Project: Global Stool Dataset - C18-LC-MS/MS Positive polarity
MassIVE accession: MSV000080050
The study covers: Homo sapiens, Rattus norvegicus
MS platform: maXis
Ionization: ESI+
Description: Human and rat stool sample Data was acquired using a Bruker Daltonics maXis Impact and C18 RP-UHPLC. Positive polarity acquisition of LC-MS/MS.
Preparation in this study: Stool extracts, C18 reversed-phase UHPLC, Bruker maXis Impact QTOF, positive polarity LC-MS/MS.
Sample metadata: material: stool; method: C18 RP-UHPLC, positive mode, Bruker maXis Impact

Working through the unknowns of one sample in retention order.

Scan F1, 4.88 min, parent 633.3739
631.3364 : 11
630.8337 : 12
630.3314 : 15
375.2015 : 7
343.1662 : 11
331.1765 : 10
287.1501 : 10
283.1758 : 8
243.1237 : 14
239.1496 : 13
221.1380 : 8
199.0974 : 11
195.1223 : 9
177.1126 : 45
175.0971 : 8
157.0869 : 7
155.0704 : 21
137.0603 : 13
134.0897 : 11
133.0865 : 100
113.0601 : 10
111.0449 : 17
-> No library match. Ranked ion formulas (unconfirmed): C39H53O7+ (score 0.14, explains 82%). Fragments with one fitting formula: 111.0449 C6H7O2+.

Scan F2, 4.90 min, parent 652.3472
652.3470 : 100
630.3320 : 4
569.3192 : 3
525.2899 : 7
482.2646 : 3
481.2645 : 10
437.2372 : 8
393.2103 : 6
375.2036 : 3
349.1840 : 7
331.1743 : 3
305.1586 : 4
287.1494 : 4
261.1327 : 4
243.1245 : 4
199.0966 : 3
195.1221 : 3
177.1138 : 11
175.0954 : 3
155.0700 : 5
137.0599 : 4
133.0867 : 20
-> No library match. Ranked ion formulas (unconfirmed): C37H50NO9+ (score 0.09, explains 96%).

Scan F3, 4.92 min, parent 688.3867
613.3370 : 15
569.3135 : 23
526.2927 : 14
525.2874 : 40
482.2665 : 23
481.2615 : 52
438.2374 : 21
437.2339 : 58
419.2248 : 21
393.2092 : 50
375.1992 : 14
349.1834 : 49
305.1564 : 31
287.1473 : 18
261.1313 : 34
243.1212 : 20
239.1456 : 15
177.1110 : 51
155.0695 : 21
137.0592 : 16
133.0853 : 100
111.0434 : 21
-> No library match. Ranked ion formulas (unconfirmed): C34H58NO13+ (score 0.18, explains 96%).

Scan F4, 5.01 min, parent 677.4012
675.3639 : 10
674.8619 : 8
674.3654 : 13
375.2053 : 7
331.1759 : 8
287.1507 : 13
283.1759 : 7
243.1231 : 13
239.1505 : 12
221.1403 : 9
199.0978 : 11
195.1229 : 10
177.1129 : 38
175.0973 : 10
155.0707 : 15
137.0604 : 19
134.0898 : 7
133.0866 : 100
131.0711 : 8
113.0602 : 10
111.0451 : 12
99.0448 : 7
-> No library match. Formula: undetermined. Fragments with one fitting formula: 111.0451 C6H7O2+, 99.0448 C5H7O2+.

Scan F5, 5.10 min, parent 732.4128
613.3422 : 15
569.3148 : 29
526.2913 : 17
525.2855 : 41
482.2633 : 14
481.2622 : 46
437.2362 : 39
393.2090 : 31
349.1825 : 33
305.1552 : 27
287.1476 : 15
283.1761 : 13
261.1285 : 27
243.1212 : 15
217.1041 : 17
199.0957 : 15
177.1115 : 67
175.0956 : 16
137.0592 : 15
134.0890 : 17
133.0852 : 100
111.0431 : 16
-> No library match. Ranked ion formulas (unconfirmed): C36H62NO14+ (score 0.15, explains 96%).

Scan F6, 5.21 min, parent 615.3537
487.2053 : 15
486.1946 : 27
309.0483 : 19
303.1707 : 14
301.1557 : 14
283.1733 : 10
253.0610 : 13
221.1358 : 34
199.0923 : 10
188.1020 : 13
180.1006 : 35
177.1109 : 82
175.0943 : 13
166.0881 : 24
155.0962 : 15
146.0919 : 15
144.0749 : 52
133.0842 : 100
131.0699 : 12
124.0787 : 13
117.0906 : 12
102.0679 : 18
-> Best ion formula, uncertain: C33H52NaO9+. This ion alone may not settle the call. Confidence 0.81.
Peak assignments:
  117.0906 = C6H13O2+
  131.0699 = C6H11O3+
  175.0943 = C8H15O4+
  199.0923 = C8H16NaO4+
  283.1733 = C12H27O7+

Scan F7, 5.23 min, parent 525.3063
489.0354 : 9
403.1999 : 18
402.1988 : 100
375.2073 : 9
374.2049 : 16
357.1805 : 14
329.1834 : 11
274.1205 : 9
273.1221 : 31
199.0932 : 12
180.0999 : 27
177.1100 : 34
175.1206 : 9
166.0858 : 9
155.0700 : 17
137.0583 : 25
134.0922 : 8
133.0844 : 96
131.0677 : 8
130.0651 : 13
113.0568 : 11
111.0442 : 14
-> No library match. Formula: undetermined. Fragments with one fitting formula: 130.0651 C9H8N+.

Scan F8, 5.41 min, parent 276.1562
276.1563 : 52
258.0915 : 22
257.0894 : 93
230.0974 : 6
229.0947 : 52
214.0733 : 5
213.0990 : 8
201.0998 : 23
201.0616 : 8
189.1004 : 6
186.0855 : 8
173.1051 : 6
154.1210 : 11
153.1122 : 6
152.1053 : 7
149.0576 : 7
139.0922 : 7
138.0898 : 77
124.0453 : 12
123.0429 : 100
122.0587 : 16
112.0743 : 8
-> Ion C16H22NO3+, likely [M+H]+ of C16H21NO3; structure open. A better scan would help confirm this. Confidence 0.74.
Peak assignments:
  112.0743 = C6H10NO+
  122.0587 = C7H8NO+
  123.0429 = C7H7O2+
  138.0898 = C8H12NO+
  149.0576 = C9H9O2+
  152.1053 = C9H14NO+
  154.1210 = C9H16NO+
  276.1563 = precursor
